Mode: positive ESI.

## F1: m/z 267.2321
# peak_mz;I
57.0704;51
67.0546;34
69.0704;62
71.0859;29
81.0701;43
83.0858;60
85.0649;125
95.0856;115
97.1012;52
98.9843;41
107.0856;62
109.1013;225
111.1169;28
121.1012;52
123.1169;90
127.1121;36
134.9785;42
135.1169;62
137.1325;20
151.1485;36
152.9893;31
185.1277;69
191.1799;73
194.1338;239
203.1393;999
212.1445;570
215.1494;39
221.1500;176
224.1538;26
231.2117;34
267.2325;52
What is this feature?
Tentative composition C17H31O2+. Much of the strong signal is not assigned to this ion. Observed at 558 s.

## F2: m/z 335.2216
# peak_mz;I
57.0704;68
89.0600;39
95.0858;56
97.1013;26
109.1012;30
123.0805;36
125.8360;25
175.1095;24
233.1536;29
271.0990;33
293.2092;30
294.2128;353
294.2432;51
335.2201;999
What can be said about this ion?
Low-mass fragments fit 123.0805 C8H11O+, 109.1012 C8H13+, 97.1013 C7H13+, 95.0858 C7H11+, 89.0600 C4H9O2+, 57.0704 C4H9+. Observed at 559 s.

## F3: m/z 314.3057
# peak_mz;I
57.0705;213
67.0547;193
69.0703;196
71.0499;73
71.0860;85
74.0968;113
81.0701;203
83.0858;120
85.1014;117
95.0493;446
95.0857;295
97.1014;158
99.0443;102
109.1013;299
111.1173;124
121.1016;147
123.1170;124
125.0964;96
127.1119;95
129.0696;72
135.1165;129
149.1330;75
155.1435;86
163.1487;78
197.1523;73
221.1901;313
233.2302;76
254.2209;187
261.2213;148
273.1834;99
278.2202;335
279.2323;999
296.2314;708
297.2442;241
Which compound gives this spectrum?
Tentative composition C19H40NO2+. Confidence 0.56. Observed at 566 s.
Peak formulas, by exact mass: 57.0705 C4H9+; 67.0547 C5H7+; 69.0703 C5H9+; 71.0499 C4H7O+; 71.0860 C5H11+; 74.0968 C4H12N+; 81.0701 C6H9+; 83.0858 C6H11+; 85.1014 C6H13+; 95.0493 C6H7O+; 95.0857 C7H11+; 97.1014 C7H13+; 99.0443 C5H7O2+; 109.1013 C8H13+; 111.1173 C8H15+; 121.1016 C9H13+; 123.1170 C9H15+; 125.0964 C8H13O+; 127.1119 C8H15O+; 135.1165 C10H15+; 149.1330 C11H17+; 155.1435 C10H19O+; 163.1487 C12H19+

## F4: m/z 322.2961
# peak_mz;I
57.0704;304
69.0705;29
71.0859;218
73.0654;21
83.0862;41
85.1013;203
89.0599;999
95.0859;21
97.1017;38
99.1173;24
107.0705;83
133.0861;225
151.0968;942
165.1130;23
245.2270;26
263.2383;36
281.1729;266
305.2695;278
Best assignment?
Likely 2-[2-(2-undecoxyethoxy)ethoxy]ethanol, CCCCCCCCCCCOCCOCCOCCO or a close isomer (C17H36O4, [M+NH4]+). Confidence 0.71. Observed at 568 s.
Structure candidates for C17H36O4 [M+NH4]+, most likely first: 2-[2-(2-undecoxyethoxy)ethoxy]ethanol, CCCCCCCCCCCOCCOCCOCCO (71%); other (29%)
Peak formulas, by exact mass: 57.0704 C4H9+; 71.0859 C5H11+; 83.0862 C6H11+; 85.1013 C6H13+; 107.0705 C4H11O3+; 151.0968 C6H15O4+; 305.2695 C17H37O4+ loss of NH3

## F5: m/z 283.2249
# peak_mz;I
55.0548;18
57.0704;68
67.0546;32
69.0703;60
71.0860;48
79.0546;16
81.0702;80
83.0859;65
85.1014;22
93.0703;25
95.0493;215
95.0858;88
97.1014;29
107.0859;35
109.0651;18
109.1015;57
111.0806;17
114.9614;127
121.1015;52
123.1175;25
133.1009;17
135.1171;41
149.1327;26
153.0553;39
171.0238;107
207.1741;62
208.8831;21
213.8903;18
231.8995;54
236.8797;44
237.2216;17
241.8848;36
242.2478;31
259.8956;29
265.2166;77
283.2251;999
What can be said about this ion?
Composition C15H32NaO3+; not identified further. Another ion of the same compound would help confirm this. Observed at 568 s.

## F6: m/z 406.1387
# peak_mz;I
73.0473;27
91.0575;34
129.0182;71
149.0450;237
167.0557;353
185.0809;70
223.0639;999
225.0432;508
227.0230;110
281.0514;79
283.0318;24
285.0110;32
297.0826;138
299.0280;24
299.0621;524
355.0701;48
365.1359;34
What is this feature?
Likely siloxane background ion. Confidence 0.95. Observed at 575 s.

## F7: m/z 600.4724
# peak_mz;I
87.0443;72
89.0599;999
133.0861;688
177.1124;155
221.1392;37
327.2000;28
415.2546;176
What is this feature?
Likely Polidocanol, CCCCCCCCCCCCOCCOCCOCCOCCOCCOCCOCCOCCOCCO or a close isomer (C30H62O10, [M+NH4]+). Confidence 0.86. Observed at 576 s.
Structure candidates for C30H62O10 [M+NH4]+, most likely first: Polidocanol, CCCCCCCCCCCCOCCOCCOCCOCCOCCOCCOCCOCCOCCO (86%); other (14%)
Peak formulas, by exact mass: 87.0443 C4H7O2+; 89.0599 C4H9O2+; 133.0861 C6H13O3+; 177.1124 C8H17O4+; 415.2546 C18H39O10+

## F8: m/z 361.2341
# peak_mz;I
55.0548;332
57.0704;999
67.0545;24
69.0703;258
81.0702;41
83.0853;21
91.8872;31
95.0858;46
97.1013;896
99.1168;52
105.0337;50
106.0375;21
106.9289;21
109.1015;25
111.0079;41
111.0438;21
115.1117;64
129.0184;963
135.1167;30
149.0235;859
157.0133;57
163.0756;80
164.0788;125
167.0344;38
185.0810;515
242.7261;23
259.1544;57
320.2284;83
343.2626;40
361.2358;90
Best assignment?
Tentative composition C17H33N2O6+. The call may need more than this one scan. Confidence 0.55. Observed at 577 s.
Peak formulas, by exact mass: 55.0548 C4H7+; 57.0704 C4H9+; 69.0703 C5H9+; 81.0702 C6H9+; 95.0858 C7H11+; 97.1013 C7H13+; 99.1168 C7H15+; 105.0337 C7H5O+; 111.0079 C5H3O3+; 115.1117 C7H15O+; 129.0184 C5H5O4+; 149.0235 C8H5O3+; 157.0133 C6H5O5+; 163.0756 C10H11O2+; 185.0810 C9H13O4+; 259.1544 C13H23O5+; 361.2358 C17H33N2O6+ precursor

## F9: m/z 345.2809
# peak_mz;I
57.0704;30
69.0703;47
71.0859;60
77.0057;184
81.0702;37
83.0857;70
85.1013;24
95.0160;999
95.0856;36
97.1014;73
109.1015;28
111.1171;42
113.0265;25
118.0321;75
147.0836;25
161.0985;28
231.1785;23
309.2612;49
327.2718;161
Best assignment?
Candidate ion formulas, none certain: C20H41O2S+ (score 0.60, explains 88%). The first would be C20H40O2S as [M+H]+. Assuming C20H41O2S+: main product ions: 327.2718 C20H39OS+, 309.2612 C20H37S+, 111.1171 C8H15+, 97.1014 C7H13+, 95.0160 C2H7O2S+, 83.0857 C6H11+, 77.0057 C2H5OS+, 71.0859 C5H11+, 69.0703 C5H9+. Observed at 577 s.

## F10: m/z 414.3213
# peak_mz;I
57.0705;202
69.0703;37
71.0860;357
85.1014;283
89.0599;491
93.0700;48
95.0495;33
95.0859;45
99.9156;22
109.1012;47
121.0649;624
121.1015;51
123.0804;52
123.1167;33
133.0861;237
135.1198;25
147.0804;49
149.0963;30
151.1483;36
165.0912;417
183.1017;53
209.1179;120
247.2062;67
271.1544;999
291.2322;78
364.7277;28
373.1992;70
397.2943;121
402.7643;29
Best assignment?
Likely formula C23H40O5 ([M+NH4]+, ion C23H44NO5+). Confidence 0.97. Observed at 577 s.
Structure candidates for C23H40O5 [M+NH4]+, most likely first: CCCCCCC(C)(C)c1ccc(OCCOCCOCCOCCO)cc1 (30%); other (70%)
Peak formulas, by exact mass: 57.0705 C4H9+; 71.0860 C5H11+; 85.1014 C6H13+; 93.0700 C7H9+; 95.0859 C7H11+; 109.1012 C8H13+; 121.0649 C8H9O+; 121.1015 C9H13+; 123.0804 C8H11O+; 147.0804 C10H11O+; 165.0912 C10H13O2+; 183.1017 C10H15O3+; 209.1179 C12H17O3+; 271.1544 C14H23O5+; 397.2943 C23H41O5+ loss of NH3

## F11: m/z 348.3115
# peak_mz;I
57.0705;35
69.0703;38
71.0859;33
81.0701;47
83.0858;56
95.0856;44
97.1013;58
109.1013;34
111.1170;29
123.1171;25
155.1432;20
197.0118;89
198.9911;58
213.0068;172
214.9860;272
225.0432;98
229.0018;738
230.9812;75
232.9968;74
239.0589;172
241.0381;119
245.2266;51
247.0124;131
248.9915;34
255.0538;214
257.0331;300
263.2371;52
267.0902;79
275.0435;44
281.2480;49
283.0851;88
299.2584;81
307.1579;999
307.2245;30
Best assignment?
Composition C19H42NO4+; not identified further. A better scan would help confirm this. Much of the strong signal is not assigned to this ion. Observed at 578 s.

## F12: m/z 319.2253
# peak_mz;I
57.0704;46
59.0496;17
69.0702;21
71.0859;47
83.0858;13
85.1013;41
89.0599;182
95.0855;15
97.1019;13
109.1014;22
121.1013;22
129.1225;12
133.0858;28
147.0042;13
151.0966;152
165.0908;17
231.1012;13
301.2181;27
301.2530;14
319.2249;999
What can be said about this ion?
Low-mass fragments fit 121.1013 C9H13+, 109.1014 C8H13+, 97.1019 C7H13+, 95.0855 C7H11+, 89.0599 C4H9O2+, 85.1013 C6H13+, 83.0858 C6H11+, 71.0859 C5H11+, 69.0702 C5H9+, 59.0496 C3H7O+, 57.0704 C4H9+. Commonly read as 89.0599 (polyethylene glycol unit), though other structures fit. Observed at 580 s.

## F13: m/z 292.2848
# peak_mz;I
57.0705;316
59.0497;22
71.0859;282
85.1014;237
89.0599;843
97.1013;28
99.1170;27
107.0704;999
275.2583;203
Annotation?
[M+NH4]+ of C16H34O3; a weak lead is 2-(2-dodecoxyethoxy)ethanol, CCCCCCCCCCCCOCCOCCO or something close to it. Class: Organooxygen compounds. Confidence 0.52. Observed at 583 s.
Structure candidates for C16H34O3 [M+NH4]+, most likely first: 2-(2-dodecoxyethoxy)ethanol, CCCCCCCCCCCCOCCOCCO (52%); 2-[2-(10-methylundecoxy)ethoxy]ethanol, CC(C)CCCCCCCCCOCCOCCO (4%); 2-[2-(9-methylundecoxy)ethoxy]ethanol, CCC(C)CCCCCCCCOCCOCCO (3%); other (41%)
Peak formulas, by exact mass: 57.0705 C4H9+; 71.0859 C5H11+; 85.1014 C6H13+; 107.0704 C4H11O3+; 275.2583 C16H35O3+ loss of NH3

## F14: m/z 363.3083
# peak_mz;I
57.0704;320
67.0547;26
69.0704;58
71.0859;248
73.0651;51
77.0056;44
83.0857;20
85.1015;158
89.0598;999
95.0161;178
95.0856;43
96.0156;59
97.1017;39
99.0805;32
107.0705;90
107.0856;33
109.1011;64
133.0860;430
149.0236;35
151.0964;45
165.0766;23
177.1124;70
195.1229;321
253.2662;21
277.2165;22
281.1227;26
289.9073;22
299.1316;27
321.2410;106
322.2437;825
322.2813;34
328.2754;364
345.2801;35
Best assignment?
Low-mass fragments fit 133.0860 C6H13O3+, 109.1011 C8H13+, 107.0705 C4H11O3+, 89.0598 C4H9O2+, 85.1015 C6H13+, 73.0651 C4H9O+, 71.0859 C5H11+, 69.0704 C5H9+, 57.0704 C4H9+. Commonly read as 133.0860 (polyethylene glycol unit), 89.0598 (polyethylene glycol unit), though other structures fit. Observed at 584 s.

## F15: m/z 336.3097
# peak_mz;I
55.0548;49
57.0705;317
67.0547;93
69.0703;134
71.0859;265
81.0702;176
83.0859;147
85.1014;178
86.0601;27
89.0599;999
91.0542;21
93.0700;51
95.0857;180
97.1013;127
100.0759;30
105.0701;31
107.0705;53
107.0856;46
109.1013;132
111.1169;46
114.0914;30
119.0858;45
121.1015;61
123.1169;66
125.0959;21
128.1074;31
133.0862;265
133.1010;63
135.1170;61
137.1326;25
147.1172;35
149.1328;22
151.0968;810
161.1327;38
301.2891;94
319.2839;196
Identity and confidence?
Likely Triethylene Glycol Monododecyl Ether, CCCCCCCCCCCCOCCOCCOCCO or a close isomer (C18H38O4, [M+NH4]+). Class: Organooxygen compounds. Confidence 0.76. Observed at 585 s.
Structure candidates for C18H38O4 [M+NH4]+, most likely first: Triethylene Glycol Monododecyl Ether, CCCCCCCCCCCCOCCOCCOCCO (76%); 2-[2-[2-(10-methylundecoxy)ethoxy]ethoxy]ethanol, CC(C)CCCCCCCCCOCCOCCOCCO (3%); other (21%)
Peak formulas, by exact mass: 55.0548 C4H7+; 57.0705 C4H9+; 67.0547 C5H7+; 69.0703 C5H9+; 71.0859 C5H11+; 81.0702 C6H9+; 83.0859 C6H11+; 85.1014 C6H13+; 93.0700 C7H9+; 95.0857 C7H11+; 97.1013 C7H13+; 107.0705 C4H11O3+; 107.0856 C8H11+; 109.1013 C8H13+; 111.1169 C8H15+; 119.0858 C9H11+; 121.1015 C9H13+; 123.1169 C9H15+; 133.1010 C10H13+; 135.1170 C10H15+; 151.0968 C6H15O4+; 319.2839 C18H39O4+ loss of NH3

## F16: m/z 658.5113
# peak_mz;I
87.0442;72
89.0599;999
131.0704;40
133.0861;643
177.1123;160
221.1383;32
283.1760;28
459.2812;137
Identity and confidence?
Likely formula C33H68O11 ([M+NH4]+, ion C33H72NO11+). Class: Organooxygen compounds. Confidence 0.78. Observed at 587 s.
Structure candidates for C33H68O11 [M+NH4]+, most likely first: C13-Alcohol-10-ethoxylate, CCCCCCCCCCCCCOCCOCCOCCOCCOCCOCCOCCOCCOCCOCCO (23%); CCCCCCCCCCCC(C)OCCOCCOCCOCCOCCOCCOCCOCCOCCOCCO (20%); CC(C)CCCCCCCCCCOCCOCCOCCOCCOCCOCCOCCOCCOCCOCCO (5%); other (52%)
Peak formulas, by exact mass: 87.0442 C4H7O2+; 89.0599 C4H9O2+; 133.0861 C6H13O3+; 177.1123 C8H17O4+; 459.2812 C20H43O11+

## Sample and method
Sample origin: Mus musculus
Mass spectrometer: Q Exactive
Preparation in this study: Microflow LC on a Q Exactive.
Study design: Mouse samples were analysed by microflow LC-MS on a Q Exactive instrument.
Run details: method: microflow LC, Q Exactive
Dataset: 07192021 samples QE data
